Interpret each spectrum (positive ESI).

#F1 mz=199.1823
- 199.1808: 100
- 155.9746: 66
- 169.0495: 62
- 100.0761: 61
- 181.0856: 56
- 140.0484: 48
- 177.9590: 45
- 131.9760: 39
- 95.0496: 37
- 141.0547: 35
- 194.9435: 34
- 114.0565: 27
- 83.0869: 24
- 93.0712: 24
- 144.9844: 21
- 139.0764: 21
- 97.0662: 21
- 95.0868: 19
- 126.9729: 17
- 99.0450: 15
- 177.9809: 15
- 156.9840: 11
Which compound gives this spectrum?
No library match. No formula scored well. Fragments with one fitting formula: 100.0761 C5H10NO+. Eluted at 0.2 min.

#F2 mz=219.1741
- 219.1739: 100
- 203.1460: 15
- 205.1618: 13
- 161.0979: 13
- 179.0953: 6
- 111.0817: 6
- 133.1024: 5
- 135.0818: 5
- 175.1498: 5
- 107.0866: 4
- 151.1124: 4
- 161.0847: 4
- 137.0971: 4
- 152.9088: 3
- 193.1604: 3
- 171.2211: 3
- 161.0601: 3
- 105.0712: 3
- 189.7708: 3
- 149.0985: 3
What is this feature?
Ion formula C15H23O+; adduct and structure open. A better scan would help confirm this. Eluted at 0.2 min.

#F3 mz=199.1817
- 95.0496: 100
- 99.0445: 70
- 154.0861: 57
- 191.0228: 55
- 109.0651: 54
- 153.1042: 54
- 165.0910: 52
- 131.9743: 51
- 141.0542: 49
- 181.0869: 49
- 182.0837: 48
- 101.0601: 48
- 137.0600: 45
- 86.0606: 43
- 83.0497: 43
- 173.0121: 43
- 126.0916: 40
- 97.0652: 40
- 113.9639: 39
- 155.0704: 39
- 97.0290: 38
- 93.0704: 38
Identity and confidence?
Reads as inorganic or metal-containing ion. A better scan would help confirm this. Confidence 0.71. Eluted at 0.5 min.

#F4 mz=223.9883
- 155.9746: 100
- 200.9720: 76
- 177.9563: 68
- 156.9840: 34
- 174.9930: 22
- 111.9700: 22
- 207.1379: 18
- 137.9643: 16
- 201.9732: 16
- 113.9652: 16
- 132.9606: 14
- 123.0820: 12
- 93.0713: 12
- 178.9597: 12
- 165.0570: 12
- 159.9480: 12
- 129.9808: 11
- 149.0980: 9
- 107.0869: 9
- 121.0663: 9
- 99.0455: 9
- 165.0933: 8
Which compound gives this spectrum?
Reads as inorganic or metal-containing ion. Confidence 0.80. Eluted at 0.2 min.

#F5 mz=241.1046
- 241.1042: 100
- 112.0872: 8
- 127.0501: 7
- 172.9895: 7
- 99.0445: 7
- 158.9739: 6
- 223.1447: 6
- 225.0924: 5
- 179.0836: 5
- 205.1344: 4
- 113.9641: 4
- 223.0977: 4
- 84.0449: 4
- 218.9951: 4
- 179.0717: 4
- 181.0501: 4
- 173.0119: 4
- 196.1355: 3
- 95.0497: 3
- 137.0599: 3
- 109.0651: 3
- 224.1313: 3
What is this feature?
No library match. No formula scored well. Fragments with one fitting formula: 99.0445 C5H7O2+, 84.0449 C4H6NO+. Eluted at 0.5 min.

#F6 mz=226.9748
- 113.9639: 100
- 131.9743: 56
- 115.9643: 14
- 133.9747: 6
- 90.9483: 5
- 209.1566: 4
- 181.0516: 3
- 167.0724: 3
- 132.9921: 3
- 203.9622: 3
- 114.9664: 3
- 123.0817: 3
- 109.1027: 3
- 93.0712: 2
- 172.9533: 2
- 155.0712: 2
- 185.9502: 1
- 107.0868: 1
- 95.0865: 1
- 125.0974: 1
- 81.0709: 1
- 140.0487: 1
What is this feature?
Reads as inorganic or metal-containing ion. Confidence 0.80. Eluted at 0.1 min.

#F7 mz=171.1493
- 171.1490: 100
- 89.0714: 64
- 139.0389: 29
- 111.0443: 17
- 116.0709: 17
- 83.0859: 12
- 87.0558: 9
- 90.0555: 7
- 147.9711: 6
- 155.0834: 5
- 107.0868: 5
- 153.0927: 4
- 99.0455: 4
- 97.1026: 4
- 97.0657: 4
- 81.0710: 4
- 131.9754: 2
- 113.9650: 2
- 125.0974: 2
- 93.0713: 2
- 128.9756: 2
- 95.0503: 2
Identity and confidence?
Likely formula C9H18N2O ([M+H]+, ion C9H19N2O+). Confidence 0.87. Eluted at 0.1 min.
Peak assignments: m/z 83.0859 C6H11+ (C3H8N2O lost) | m/z 87.0558 C3H7N2O+ (C6H12 lost) | m/z 89.0714 C3H9N2O+ (C6H10 lost) | m/z 97.0657 C6H9O+ (C3H10N2 lost) | m/z 171.1490 precursor
Chance of each structure for C9H18N2O [M+H]+: 0.24 3-Cyclohexyl-1,1-dimethylurea, CN(C)C(=O)NC1CCCCC1 | 0.05 1-Cyclohexyl-3-ethylurea, CCNC(=O)NC1CCCCC1 | 0.71 something else

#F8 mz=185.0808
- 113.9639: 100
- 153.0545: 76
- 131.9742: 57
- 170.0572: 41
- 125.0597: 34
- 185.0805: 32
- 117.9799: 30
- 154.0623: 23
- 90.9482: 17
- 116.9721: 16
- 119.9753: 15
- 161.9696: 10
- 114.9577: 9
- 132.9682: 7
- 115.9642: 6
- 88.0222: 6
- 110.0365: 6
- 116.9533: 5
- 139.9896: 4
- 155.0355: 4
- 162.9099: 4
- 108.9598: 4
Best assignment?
Likely formula C9H12O4 ([M+H]+, ion C9H13O4+). Much of the strong signal is not assigned to this ion. Eluted at 0.1 min.

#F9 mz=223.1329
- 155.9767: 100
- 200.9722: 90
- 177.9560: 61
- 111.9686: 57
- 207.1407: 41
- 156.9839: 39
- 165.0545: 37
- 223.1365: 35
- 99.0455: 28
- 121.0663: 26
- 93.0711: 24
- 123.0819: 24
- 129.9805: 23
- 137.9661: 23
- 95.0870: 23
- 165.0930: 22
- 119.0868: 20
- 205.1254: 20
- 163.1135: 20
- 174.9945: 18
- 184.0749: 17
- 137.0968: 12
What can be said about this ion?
Best ion formula, uncertain: C13H19O3+. This spectrum alone may not be enough to confirm it. Much of the strong signal is not assigned to this ion. Eluted at 0.1 min.

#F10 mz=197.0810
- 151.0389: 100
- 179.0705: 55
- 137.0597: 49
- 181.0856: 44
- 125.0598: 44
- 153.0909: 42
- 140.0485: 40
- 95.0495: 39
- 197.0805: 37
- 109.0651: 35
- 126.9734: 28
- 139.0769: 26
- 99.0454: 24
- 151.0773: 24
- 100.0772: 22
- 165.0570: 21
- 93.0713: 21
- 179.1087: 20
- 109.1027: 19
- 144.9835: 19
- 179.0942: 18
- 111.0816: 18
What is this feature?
Ion formula C10H13O4+; adduct and structure open. Eluted at 0.2 min.

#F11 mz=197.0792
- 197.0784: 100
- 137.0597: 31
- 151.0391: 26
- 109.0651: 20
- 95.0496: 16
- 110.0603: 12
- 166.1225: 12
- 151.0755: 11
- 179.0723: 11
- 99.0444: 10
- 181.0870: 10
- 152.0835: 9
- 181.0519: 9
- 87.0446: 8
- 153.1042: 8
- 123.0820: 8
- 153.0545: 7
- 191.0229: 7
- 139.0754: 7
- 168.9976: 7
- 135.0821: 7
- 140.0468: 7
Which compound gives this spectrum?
Ion formula C8H14NaO4+; adduct and structure open. This ion alone may not settle the call. Eluted at 0.5 min.

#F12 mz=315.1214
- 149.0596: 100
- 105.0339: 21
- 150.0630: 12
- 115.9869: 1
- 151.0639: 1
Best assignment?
[M+H]+ of C18H18O5; probably Diethylene glycol dibenzoate, O=C(OCCOCCOC(=O)c1ccccc1)c1ccccc1 or a near isomer. Confidence 0.89. Eluted at 0.2 min.
Peak assignments: m/z 105.0339 C7H5O+ | m/z 149.0596 C9H9O2+
Chance of each structure for C18H18O5 [M+H]+: 0.42 Diethylene glycol dibenzoate, O=C(OCCOCCOC(=O)c1ccccc1)c1ccccc1 | 0.58 something else

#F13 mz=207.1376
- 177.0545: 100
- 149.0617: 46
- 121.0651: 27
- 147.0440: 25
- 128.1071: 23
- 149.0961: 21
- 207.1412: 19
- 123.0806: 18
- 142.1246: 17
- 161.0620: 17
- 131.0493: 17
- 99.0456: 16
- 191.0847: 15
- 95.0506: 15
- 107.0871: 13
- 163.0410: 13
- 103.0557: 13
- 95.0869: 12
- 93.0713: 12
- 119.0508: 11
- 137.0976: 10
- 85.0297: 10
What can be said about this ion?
Best ion formula, uncertain: C13H19O2+. Much of the strong signal is not assigned to this ion. Eluted at 0.5 min.

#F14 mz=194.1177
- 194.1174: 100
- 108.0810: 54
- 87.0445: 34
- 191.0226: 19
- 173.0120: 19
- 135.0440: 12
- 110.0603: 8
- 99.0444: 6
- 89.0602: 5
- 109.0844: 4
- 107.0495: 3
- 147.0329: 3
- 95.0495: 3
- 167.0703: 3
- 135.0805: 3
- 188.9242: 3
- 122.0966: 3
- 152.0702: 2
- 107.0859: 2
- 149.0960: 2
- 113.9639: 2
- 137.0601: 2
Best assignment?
Best ion formula, uncertain: C11H16NO2+. A better scan would help confirm this. Confidence 0.90. Eluted at 0.5 min.
Peak assignments: m/z 87.0445 C4H7O2+ | m/z 95.0495 C6H7O+ (C5H9NO lost) | m/z 99.0444 C5H7O2+ (C6H9N lost) | m/z 107.0495 C7H7O+ (C4H9NO lost) | m/z 107.0859 C8H11+ (C3H5NO2 lost) | m/z 108.0810 C7H10N+ (C4H6O2 lost) | m/z 110.0603 C6H8NO+ (C5H8O lost) | m/z 122.0966 C8H12N+ (C3H4O2 lost) | m/z 135.0440 C8H7O2+ (C3H9N lost) | m/z 152.0702 C8H10NO2+ (C3H6 lost) | m/z 194.1174 precursor

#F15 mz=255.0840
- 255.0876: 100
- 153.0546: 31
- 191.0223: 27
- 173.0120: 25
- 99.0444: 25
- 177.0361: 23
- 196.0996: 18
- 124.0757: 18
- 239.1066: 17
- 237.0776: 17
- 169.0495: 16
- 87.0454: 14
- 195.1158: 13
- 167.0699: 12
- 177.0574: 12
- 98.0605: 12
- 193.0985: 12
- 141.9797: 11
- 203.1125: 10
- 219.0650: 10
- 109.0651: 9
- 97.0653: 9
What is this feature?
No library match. No formula scored well. Fragments with one fitting formula: 109.0651 C7H9O+, 99.0444 C5H7O2+, 98.0605 C5H8NO+, 97.0653 C6H9O+. Eluted at 0.5 min.

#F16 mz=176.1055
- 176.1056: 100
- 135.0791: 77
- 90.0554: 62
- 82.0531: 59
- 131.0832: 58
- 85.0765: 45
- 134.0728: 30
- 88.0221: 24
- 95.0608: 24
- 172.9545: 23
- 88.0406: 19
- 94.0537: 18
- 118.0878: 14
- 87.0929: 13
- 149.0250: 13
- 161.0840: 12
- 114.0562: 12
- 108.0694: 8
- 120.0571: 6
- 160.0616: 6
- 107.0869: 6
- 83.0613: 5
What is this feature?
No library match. No formula scored well. Losses from the precursor: CH3NO to 131.0832. Eluted at 0.1 min.

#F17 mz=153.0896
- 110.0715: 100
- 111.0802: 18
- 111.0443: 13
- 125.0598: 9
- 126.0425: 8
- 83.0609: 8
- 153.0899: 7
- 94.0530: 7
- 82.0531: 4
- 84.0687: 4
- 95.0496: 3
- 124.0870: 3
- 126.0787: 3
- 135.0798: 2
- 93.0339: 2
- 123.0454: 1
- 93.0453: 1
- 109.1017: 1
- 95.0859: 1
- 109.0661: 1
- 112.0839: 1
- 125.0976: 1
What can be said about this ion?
Likely formula C9H12O2 ([M+H]+, ion C9H13O2+). Eluted at 0.3 min.

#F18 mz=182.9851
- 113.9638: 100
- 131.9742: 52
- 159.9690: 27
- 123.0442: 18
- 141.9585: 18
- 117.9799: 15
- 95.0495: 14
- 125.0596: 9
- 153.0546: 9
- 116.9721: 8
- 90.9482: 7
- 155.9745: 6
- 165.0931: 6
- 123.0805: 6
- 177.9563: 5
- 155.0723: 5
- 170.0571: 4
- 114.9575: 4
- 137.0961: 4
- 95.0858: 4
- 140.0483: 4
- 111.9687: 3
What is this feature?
Probably not a sample metabolite as such: iron adduct ion, FeC5H7N2O2+. Confidence 0.78. Eluted at 0.0 min.

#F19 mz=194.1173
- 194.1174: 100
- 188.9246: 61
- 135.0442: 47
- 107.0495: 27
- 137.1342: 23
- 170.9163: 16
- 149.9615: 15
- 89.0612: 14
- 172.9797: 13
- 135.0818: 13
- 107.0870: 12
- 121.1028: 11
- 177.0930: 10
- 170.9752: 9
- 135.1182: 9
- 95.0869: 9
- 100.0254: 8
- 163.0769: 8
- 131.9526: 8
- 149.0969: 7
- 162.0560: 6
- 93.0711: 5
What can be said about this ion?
Ion formula C11H16NO2+; adduct and structure open. Eluted at 0.1 min.

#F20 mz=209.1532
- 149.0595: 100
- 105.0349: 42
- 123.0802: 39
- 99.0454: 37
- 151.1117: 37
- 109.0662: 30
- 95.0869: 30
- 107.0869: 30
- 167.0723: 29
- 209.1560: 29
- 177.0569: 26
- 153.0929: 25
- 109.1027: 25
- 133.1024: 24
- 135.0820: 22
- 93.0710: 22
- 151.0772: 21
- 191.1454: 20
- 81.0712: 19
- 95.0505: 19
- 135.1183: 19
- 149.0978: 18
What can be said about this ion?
Ion formula C13H21O2+; adduct and structure open. Eluted at 0.2 min.

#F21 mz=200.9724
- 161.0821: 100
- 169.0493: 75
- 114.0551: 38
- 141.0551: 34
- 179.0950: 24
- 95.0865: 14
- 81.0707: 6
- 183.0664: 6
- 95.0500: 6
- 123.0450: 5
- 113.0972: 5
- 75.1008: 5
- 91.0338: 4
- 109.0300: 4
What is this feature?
Reads as inorganic or metal-containing ion. A better scan would help confirm this. Confidence 0.78. Eluted at 0.2 min.

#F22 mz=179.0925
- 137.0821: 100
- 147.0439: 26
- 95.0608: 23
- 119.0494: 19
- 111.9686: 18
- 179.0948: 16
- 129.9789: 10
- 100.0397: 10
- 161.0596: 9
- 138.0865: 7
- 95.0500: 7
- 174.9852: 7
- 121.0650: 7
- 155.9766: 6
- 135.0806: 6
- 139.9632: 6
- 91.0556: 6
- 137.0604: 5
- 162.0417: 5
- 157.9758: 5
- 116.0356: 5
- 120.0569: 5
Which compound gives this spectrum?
Best ion formula, uncertain: C8H11N4O+. Confidence 0.80. Eluted at 0.2 min.
Peak assignments: m/z 95.0500 C6H7O+ (C2H4N4 lost) | m/z 95.0608 C5H7N2+ (C3H4N2O lost) | m/z 137.0821 C6H9N4+ (C2H2O lost) | m/z 179.0948 precursor

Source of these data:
Source given for the study: drinking fountain
Instrument: Q Exactive
Preparation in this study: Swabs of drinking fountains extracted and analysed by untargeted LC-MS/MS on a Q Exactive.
Setting: public drinking fountain
Material: drinking fountain swab
Dataset: Wide MS Course Human Habitat Group 5
MassIVE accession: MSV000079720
